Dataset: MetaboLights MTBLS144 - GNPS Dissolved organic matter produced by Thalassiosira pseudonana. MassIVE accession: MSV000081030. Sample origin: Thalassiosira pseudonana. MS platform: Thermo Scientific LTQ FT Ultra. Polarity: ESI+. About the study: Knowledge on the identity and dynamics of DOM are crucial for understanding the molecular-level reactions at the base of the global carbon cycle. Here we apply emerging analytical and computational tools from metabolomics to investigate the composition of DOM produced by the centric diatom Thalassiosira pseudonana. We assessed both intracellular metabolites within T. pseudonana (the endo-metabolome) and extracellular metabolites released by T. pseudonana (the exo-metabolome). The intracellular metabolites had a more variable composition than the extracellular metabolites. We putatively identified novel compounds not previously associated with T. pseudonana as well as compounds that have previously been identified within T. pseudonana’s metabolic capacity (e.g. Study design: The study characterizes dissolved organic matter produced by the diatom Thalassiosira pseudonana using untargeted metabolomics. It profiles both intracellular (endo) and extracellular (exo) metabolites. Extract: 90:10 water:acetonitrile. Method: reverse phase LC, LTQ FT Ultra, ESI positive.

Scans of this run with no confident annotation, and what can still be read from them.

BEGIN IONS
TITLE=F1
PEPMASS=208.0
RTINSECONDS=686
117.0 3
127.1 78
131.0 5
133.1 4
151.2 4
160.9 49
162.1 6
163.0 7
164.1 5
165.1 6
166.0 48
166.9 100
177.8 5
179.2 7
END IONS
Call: Reads as inorganic or metal-containing ion. This scan alone may not settle the call.

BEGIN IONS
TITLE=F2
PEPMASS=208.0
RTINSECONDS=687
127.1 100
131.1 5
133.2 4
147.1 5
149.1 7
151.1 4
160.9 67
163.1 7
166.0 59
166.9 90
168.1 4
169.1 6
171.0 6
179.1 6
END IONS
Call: Reads as inorganic or metal-containing ion. This scan alone may not settle the call.

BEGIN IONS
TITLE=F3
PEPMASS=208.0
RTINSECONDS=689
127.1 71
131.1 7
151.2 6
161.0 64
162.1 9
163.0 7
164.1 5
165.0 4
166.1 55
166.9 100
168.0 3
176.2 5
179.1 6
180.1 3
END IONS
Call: Reads as inorganic or metal-containing ion. This scan alone may not settle the call.

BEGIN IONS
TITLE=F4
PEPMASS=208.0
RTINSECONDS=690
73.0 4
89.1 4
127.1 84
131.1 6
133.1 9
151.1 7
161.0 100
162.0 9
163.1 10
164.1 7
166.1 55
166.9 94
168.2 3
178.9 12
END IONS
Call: Reads as inorganic or metal-containing ion. This scan alone may not settle the call.

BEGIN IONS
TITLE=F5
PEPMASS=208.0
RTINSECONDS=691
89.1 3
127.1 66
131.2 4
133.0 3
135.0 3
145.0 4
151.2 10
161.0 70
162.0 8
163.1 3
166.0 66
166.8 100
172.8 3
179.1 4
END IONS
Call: Reads as inorganic or metal-containing ion. This scan alone may not settle the call.

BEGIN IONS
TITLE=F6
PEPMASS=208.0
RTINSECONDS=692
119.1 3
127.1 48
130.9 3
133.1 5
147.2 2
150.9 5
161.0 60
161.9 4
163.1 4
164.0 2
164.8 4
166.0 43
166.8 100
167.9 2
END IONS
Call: Reads as inorganic or metal-containing ion. This scan alone may not settle the call.

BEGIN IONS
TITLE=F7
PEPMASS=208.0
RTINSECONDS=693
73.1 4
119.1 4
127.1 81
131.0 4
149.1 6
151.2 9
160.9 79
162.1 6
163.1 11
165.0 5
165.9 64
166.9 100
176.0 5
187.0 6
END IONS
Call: Reads as inorganic or metal-containing ion. This scan alone may not settle the call.

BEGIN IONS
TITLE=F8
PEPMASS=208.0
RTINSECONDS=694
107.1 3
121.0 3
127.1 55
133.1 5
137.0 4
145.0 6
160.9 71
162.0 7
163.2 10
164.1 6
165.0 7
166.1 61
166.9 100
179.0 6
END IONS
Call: Reads as inorganic or metal-containing ion. This scan alone may not settle the call.

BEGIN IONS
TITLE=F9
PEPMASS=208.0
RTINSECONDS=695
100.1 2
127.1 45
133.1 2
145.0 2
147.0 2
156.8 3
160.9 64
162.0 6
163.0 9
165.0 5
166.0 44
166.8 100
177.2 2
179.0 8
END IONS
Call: Reads as inorganic or metal-containing ion. This scan alone may not settle the call.

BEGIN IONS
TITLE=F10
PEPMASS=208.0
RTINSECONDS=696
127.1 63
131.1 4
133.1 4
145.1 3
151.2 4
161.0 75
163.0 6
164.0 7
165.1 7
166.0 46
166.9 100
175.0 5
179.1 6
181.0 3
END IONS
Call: Reads as inorganic or metal-containing ion. This scan alone may not settle the call.

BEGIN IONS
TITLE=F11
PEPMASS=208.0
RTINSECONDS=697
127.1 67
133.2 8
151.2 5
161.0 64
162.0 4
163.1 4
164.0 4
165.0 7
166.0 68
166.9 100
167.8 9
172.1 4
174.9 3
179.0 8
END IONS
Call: Reads as inorganic or metal-containing ion. This scan alone may not settle the call.

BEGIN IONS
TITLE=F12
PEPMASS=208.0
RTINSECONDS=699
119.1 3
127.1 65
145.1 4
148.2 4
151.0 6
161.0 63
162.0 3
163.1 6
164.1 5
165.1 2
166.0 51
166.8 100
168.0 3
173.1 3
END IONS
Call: Reads as inorganic or metal-containing ion. This scan alone may not settle the call.

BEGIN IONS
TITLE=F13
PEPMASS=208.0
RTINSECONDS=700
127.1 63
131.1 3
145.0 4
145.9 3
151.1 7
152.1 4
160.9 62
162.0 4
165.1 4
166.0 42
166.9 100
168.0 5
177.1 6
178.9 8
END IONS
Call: Reads as inorganic or metal-containing ion. This scan alone may not settle the call.

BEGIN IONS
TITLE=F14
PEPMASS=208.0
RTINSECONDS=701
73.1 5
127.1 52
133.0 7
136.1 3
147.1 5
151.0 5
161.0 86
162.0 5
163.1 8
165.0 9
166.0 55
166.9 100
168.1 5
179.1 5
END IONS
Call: Reads as inorganic or metal-containing ion. This scan alone may not settle the call.

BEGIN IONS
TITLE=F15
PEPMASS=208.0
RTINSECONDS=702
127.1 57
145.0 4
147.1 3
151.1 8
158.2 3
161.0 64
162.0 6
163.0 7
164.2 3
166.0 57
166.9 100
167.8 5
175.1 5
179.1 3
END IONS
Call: Reads as inorganic or metal-containing ion. This scan alone may not settle the call.

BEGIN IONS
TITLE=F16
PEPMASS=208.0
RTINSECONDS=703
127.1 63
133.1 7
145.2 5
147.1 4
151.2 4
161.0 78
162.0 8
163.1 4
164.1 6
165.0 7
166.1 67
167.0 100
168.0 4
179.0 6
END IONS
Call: Reads as inorganic or metal-containing ion. This scan alone may not settle the call.

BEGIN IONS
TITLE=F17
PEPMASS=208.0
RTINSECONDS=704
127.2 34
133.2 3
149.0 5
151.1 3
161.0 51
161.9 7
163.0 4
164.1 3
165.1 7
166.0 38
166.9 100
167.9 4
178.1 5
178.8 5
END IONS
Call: Reads as inorganic or metal-containing ion. This scan alone may not settle the call.

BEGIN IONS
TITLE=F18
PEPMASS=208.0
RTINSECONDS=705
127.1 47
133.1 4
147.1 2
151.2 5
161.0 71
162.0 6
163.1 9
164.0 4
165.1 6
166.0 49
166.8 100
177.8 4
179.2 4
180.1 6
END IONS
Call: Reads as inorganic or metal-containing ion.

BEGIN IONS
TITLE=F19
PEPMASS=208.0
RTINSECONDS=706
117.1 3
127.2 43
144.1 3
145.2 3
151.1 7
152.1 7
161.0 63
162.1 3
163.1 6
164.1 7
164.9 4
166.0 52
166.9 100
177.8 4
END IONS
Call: Reads as inorganic or metal-containing ion. This scan alone may not settle the call.

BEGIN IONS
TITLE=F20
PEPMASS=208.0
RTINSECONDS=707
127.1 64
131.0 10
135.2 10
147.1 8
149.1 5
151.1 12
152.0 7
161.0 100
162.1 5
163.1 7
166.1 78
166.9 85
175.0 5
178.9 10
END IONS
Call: Reads as inorganic or metal-containing ion. This scan alone may not settle the call.

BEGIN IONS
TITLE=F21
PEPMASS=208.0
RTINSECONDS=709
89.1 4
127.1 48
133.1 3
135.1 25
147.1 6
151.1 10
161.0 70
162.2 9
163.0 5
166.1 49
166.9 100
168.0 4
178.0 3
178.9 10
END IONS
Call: Reads as inorganic or metal-containing ion. This scan alone may not settle the call.

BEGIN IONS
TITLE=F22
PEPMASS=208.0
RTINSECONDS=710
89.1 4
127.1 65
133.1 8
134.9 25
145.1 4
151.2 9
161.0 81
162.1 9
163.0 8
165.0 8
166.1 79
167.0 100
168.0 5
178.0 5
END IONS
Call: Reads as inorganic or metal-containing ion. This scan alone may not settle the call.

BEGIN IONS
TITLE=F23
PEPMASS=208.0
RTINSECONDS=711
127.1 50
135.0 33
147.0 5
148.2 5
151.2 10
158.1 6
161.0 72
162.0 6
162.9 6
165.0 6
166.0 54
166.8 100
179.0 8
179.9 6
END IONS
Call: Reads as inorganic or metal-containing ion. This scan alone may not settle the call.

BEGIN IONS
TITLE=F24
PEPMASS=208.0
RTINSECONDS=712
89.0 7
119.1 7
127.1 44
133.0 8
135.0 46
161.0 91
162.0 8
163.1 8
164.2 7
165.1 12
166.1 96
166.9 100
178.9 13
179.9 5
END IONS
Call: Reads as inorganic or metal-containing ion. This scan alone may not settle the call.

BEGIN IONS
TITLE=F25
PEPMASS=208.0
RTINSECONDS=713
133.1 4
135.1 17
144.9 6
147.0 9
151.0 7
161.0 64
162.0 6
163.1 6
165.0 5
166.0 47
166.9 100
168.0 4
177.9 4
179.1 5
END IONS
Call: Reads as inorganic or metal-containing ion. This scan alone may not settle the call.

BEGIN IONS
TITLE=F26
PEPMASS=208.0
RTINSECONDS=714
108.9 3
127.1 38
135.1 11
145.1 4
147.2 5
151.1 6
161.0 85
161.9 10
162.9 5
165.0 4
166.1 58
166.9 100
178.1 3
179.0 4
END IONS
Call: Reads as inorganic or metal-containing ion. This scan alone may not settle the call.

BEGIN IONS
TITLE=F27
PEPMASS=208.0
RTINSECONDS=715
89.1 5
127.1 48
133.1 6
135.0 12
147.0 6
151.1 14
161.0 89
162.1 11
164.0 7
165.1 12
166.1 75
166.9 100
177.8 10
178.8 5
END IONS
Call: Reads as inorganic or metal-containing ion. This scan alone may not settle the call.

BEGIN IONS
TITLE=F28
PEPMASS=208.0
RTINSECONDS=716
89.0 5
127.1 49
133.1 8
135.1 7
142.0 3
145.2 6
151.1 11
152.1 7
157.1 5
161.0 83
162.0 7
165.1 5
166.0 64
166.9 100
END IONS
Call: Reads as inorganic or metal-containing ion. This scan alone may not settle the call.

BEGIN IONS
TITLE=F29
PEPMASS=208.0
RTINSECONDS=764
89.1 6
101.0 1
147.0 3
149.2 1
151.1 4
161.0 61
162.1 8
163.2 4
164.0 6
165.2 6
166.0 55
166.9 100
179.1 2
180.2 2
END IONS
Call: Reads as inorganic or metal-containing ion. This scan alone may not settle the call.
